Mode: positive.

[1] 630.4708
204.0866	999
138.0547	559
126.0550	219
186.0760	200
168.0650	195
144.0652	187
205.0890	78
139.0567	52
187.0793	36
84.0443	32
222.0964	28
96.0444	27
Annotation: Best ion formula, uncertain: C38H64NO6+. Estimated probability 0.88. tR 16.2 min.
Assigned peaks: 126.0550 C6H8NO2+; 138.0547 C7H8NO2+; 144.0652 C6H10NO3+; 168.0650 C8H10NO3+; 186.0760 C8H12NO4+; 204.0866 C8H14NO5+

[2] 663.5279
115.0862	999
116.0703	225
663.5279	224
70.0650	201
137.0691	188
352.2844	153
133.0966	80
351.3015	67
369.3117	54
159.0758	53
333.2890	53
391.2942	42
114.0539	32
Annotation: Likely formula C37H72N2O6 ([M+Na]+, ion C37H72N2NaO6+). Likely class: Carboxylic acids and derivatives. Another ion of the same compound would help confirm this. Estimated probability 0.78. tR 20.0 min.
Assigned peaks: 70.0650 C4H8N+; 115.0862 C5H11N2O+; 116.0703 C5H10NO2+; 133.0966 C5H13N2O2+; 137.0691 C5H10N2NaO+; 159.0758 C6H11N2O3+; 333.2890 C21H37N2O+; 352.2844 C21H38NO3+; 391.2942 C21H40N2NaO3+; 663.5279 C37H72N2NaO6+ precursor

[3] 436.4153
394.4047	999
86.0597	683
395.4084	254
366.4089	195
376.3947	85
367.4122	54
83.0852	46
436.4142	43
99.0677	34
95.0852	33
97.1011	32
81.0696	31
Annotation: Mass differences fit C2H2O to 394.4047. Ranked ion formulas (unconfirmed): C28H54NO2+ (83% of fragment height). Under C28H54NO2+: fragments: 394.4047 C26H52NO+, 376.3947 C26H50N+, 366.4089 C25H52N+, 86.0597 C4H8NO+, 83.0852 C6H11+. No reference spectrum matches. tR 22.5 min.

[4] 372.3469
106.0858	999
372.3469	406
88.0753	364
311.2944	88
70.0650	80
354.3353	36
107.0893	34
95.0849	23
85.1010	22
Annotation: [M+H]+ of C22H45NO3; probably N,N-bis(2-hydroxyethyl)octadecanamide, CCCCCCCCCCCCCCCCCC(=O)N(CCO)CCO or a near isomer. Estimated probability 0.77. tR 14.9 min.
Assigned peaks: 70.0650 C4H8N+; 88.0753 C4H10NO+; 106.0858 C4H12NO2+; 311.2944 C20H39O2+; 372.3469 C22H46NO3+ precursor
Chance of each structure for C22H45NO3 [M+H]+: 0.77 N,N-bis(2-hydroxyethyl)octadecanamide, CCCCCCCCCCCCCCCCCC(=O)N(CCO)CCO; 0.23 not listed

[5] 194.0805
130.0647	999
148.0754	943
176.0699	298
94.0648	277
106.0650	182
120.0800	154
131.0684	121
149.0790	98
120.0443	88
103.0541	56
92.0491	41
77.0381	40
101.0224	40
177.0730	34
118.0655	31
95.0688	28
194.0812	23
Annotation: Tentatively 4-(2-aminophenyl)-4-oxobutanoic acid, Nc1ccccc1C(=O)CCC(=O)O (C10H11NO3, [M+H]+). Estimated probability 0.54. tR 4.8 min.
Assigned peaks: 92.0491 C6H6N+; 94.0648 C6H8N+; 103.0541 C8H7+; 106.0650 C7H8N+; 120.0443 C7H6NO+; 120.0800 C8H10N+; 130.0647 C9H8N+; 148.0754 C9H10NO+; 176.0699 C10H10NO2+; 194.0812 C10H12NO3+ precursor
Chance of each structure for C10H11NO3 [M+H]+: 0.54 4-(2-aminophenyl)-4-oxobutanoic acid, Nc1ccccc1C(=O)CCC(=O)O; 0.46 not listed

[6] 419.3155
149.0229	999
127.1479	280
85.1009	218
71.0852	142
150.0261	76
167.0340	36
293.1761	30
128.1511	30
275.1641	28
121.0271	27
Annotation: [M+H]+ of C26H42O4; probably Diisononyl phthalate, CC(C)CCCCCCOC(=O)c1ccccc1C(=O)OCCCCCCC(C)C or a near isomer. Likely class: Benzene and substituted derivatives. Estimated probability 0.75. tR 18.8 min.
Assigned peaks: 71.0852 C5H11+; 85.1009 C6H13+; 127.1479 C9H19+; 149.0229 C8H5O3+
Chance of each structure for C26H42O4 [M+H]+: 0.75 Diisononyl phthalate, CC(C)CCCCCCOC(=O)c1ccccc1C(=O)OCCCCCCC(C)C; 0.08 Bis(3,5,5-trimethylhexyl) phthalate, CC(CCOC(=O)c1ccccc1C(=O)OCCC(C)CC(C)(C)C)CC(C)(C)C; 0.17 not listed

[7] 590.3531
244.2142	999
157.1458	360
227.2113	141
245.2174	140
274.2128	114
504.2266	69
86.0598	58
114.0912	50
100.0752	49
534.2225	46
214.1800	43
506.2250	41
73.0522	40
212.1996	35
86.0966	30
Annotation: Fragments with one fitting formula: 114.0912 C6H12NO+, 86.0598 C4H8NO+. No confident formula. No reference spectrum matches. tR 18.8 min.

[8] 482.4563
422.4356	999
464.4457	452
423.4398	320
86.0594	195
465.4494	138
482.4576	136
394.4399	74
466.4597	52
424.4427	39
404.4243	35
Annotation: Likely formula C30H59NO3 ([M+H]+, ion C30H60NO3+). Estimated probability 0.71. tR 21.0 min.
Assigned peaks: 86.0594 C4H8NO+; 394.4399 C27H56N+; 422.4356 C28H56NO+; 464.4457 C30H58NO2+; 482.4576 C30H60NO3+ precursor

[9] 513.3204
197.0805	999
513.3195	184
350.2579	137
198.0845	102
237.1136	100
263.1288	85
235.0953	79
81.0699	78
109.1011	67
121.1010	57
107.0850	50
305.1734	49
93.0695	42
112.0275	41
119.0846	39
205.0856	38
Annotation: Fragments with one fitting formula: 121.1010 C9H13+, 109.1011 C8H13+, 107.0850 C8H11+, 81.0699 C6H9+. No confident formula. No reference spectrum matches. tR 14.9 min.

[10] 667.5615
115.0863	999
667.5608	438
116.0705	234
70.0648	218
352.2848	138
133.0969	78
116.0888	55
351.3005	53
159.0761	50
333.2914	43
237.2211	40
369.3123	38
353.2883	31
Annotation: Likely formula C39H74N2O6 ([M+H]+, ion C39H75N2O6+). Estimated probability 0.88. tR 19.9 min.
Assigned peaks: 70.0648 C4H8N+; 115.0863 C5H11N2O+; 116.0705 C5H10NO2+; 133.0969 C5H13N2O2+; 159.0761 C6H11N2O3+; 351.3005 C21H39N2O2+; 352.2848 C21H38NO3+; 667.5608 C39H75N2O6+ precursor
Chance of each structure for C39H74N2O6 [M+H]+: 0.11 CCCCCCC=CCCCCCCCC(O)CC(=O)OC(CCCCCCCCCCCCC)CC(=O)NC(CCCN)C(=O)O (in silico); 0.89 not listed

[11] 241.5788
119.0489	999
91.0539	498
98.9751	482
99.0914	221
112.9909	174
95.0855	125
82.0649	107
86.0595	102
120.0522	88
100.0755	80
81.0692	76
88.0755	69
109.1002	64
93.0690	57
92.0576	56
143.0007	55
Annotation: No confident formula. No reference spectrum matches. tR 8.6 min.

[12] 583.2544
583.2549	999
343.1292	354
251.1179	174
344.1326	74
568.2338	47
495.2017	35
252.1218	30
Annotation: Best ion formula, uncertain: C33H35N4O6+. Estimated probability 0.62. tR 9.5 min.
Assigned peaks: 251.1179 C16H15N2O+; 343.1292 C18H19N2O5+; 495.2017 C29H27N4O4+; 583.2549 C33H35N4O6+ precursor
Chance of each structure for C33H34N4O6 [M+H]+: 0.17 C=CC1=C(C)C(=O)NC1=Cc1[nH]c(C=c2[nH]c(=CC3=NC(=O)C(C)=C3CCC(=O)O)c(CCC(=O)O)c2C)c(C=C)c1C; 0.09 C=CC1=C(C)C(=O)NC1=CC1=NC2=Cc3c(C)c(CCC(=O)O)c(C=C4NC(=O)C(C)=C4CCC(=O)O)n3CCC2=C1C; 0.03 C=CC1=C(C)C(=Cc2[nH]c(C=c3[nH]c(=CC4=NC(=O)C(C)=C4CCC(=O)O)c(CCC(=O)O)c3C)c(C)c2C=C)NC1=O (in silico); 0.71 not listed

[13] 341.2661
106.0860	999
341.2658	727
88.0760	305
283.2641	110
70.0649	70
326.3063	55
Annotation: Best ion formula, uncertain: C19H34N4Na+. Another ion of the same compound would help confirm this. Some main peaks are unassigned, so the spectrum may be mixed. tR 13.3 min.

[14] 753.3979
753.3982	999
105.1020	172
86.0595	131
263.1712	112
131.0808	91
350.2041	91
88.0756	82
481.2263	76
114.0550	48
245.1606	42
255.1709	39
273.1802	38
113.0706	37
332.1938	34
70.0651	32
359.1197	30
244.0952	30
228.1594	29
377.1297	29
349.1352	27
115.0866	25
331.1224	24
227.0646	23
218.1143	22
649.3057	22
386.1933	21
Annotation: Fragments with one fitting formula: 131.0808 C5H11N2O2+, 115.0866 C5H11N2O+, 114.0550 C5H8NO2+, 113.0706 C5H9N2O+, 105.1020 C4H13N2O+, 88.0756 C4H10NO+, 86.0595 C4H8NO+, 70.0651 C4H8N+. Often a marker: 70.0651 (proline immonium); isomers are possible. No confident formula. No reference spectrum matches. tR 3.9 min.

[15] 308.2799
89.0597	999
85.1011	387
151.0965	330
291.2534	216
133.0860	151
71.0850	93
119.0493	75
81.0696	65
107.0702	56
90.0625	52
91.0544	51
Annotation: [M+NH4]+ of C16H34O4; a weak lead is 2-[2-(2-decoxyethoxy)ethoxy]ethanol, CCCCCCCCCCOCCOCCOCCO or something close to it. Estimated probability 0.55. tR 11.6 min.
Assigned peaks: 71.0850 C5H11+; 81.0696 C6H9+; 85.1011 C6H13+; 91.0544 C7H7+; 107.0702 C4H11O3+; 151.0965 C6H15O4+; 291.2534 C16H35O4+
Chance of each structure for C16H34O4 [M+NH4]+: 0.55 2-[2-(2-decoxyethoxy)ethoxy]ethanol, CCCCCCCCCCOCCOCCOCCO; 0.11 2-[2-[2-(8-methylnonoxy)ethoxy]ethoxy]ethanol, CC(C)CCCCCCCOCCOCCOCCO; 0.34 not listed

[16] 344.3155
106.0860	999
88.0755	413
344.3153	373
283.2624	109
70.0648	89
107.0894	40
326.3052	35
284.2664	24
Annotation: [M+H]+ of C20H41NO3; probably N,N-bis(2-hydroxyethyl)hexadecanamide, CCCCCCCCCCCCCCCC(=O)N(CCO)CCO or a near isomer. Estimated probability 0.78. tR 13.3 min.
Assigned peaks: 70.0648 C4H8N+; 88.0755 C4H10NO+; 106.0860 C4H12NO2+; 283.2624 C18H35O2+; 344.3153 C20H42NO3+ precursor
Chance of each structure for C20H41NO3 [M+H]+: 0.78 N,N-bis(2-hydroxyethyl)hexadecanamide, CCCCCCCCCCCCCCCC(=O)N(CCO)CCO; 0.22 not listed

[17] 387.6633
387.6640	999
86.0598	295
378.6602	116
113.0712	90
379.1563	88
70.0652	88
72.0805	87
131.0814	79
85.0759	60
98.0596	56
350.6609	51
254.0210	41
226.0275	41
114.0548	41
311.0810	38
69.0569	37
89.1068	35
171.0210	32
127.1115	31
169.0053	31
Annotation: Fragments with one fitting formula: 131.0814 C5H11N2O2+, 114.0548 C5H8NO2+, 113.0712 C5H9N2O+, 89.1068 C4H13N2+, 86.0598 C4H8NO+, 85.0759 C4H9N2+, 72.0805 C4H10N+, 70.0652 C4H8N+. Often a marker: 70.0652 (proline immonium); isomers are possible. No confident formula. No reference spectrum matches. tR 5.3 min.

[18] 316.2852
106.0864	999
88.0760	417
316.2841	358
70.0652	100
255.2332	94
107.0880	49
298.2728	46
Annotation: [M+H]+ of C18H37NO3; probably N,N-bis(2-hydroxyethyl)tetradecanamide, CCCCCCCCCCCCCC(=O)N(CCO)CCO or a near isomer. Likely class: Fatty Acyls. Estimated probability 0.73. tR 11.7 min.
Assigned peaks: 70.0652 C4H8N+; 88.0760 C4H10NO+; 106.0864 C4H12NO2+; 298.2728 C18H36NO2+; 316.2841 C18H38NO3+ precursor
Chance of each structure for C18H37NO3 [M+H]+: 0.73 N,N-bis(2-hydroxyethyl)tetradecanamide, CCCCCCCCCCCCCC(=O)N(CCO)CCO; 0.27 not listed

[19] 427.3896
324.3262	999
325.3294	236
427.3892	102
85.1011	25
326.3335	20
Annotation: [M+H]+ of C25H50N2O3; a weak lead is carboxymethyl-dimethyl-[3-(octadecanoylamino)propyl]azanium, CCCCCCCCCCCCCCCCCC(=O)NCCC[N+](C)(C)CC(=O)[O-] or something close to it. Estimated probability 0.69. tR 13.1 min.
Assigned peaks: 324.3262 C21H42NO+; 427.3892 C25H51N2O3+ precursor
Chance of each structure for C25H50N2O3 [M+H]+: 0.69 carboxymethyl-dimethyl-[3-(octadecanoylamino)propyl]azanium, CCCCCCCCCCCCCCCCCC(=O)NCCC[N+](C)(C)CC(=O)[O-]; 0.06 CC(C)CCCCCCCCCCCCCCC(=O)NCCC[N+](C)(C)CC(=O)[O-]; 0.25 not listed

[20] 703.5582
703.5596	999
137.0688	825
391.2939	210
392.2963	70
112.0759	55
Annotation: [M+Na]+ of C40H76N2O6; a weak lead is CCCCCCCCCCCCCC(CC(=O)NC(CCCN)C(=O)O)OC(=O)CC(O)CCCCCCCC1CC1CCCCCC or something close to it. Likely class: Carboxylic acids and derivatives. Another ion of the same compound would help confirm this. Estimated probability 0.52. tR 21.8 min.
Assigned peaks: 112.0759 C6H10NO+; 137.0688 C5H10N2NaO+; 703.5596 C40H76N2NaO6+ precursor

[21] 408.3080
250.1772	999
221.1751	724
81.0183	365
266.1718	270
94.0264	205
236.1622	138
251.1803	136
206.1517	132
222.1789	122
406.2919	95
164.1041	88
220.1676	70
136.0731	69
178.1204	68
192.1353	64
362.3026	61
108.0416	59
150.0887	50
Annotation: Ranked ion formulas (unconfirmed): C22H43NNaO4+ (90% of fragment height). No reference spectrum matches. tR 15.9 min.

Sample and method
Organism or sample type: Burkholderia cenocepacia
Acquired on: impact II
Extract: ethyl acetate
Medium: M9 minimal medium
Genotype: hmgA mutant (pyomelanin-producing)
Strain: K56-2
Method: positive mode, impact II
Title: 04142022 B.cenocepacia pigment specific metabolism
